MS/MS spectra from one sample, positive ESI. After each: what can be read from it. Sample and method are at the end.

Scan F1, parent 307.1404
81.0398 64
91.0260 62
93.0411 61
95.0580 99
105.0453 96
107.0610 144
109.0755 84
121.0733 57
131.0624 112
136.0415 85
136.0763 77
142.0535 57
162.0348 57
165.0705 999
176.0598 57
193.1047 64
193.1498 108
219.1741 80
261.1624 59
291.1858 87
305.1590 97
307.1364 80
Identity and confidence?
Fragments with one fitting formula: 136.0763 C8H10NO+, 109.0755 C6H9N2+. Candidate ion formulas, none certain: C14H19N4O4+, score 0.08. Elutes at 3.8 min.

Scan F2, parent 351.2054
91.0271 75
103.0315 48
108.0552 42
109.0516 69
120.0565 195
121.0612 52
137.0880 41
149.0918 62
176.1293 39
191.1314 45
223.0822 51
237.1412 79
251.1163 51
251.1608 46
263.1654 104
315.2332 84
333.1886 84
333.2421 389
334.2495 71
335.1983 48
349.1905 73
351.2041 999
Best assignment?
Fragments with one fitting formula: 149.0918 C5H13N2O3+, 108.0552 C5H6N3+. Elutes at 3.8 min.

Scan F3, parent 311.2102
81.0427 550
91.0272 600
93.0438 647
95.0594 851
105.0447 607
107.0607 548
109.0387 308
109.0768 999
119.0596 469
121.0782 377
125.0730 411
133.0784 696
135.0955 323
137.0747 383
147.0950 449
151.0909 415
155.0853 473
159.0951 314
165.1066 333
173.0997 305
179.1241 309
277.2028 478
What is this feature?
Fragments with one fitting formula: 155.0853 C12H11+, 119.0596 C7H7N2+, 109.0768 C6H9N2+, 107.0607 C6H7N2+, 105.0447 C6H5N2+. Elutes at 3.8 min.

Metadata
Species named by the depositors: Several mushrooms species
Instrument: impact HD
Extract: methanol
Material: mushroom fruiting body tissue
Setting: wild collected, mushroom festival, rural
Dataset: Mount Pisgah Mushrooms 2019 Samples
Keywords: Mushrooms, Mount Pisgah
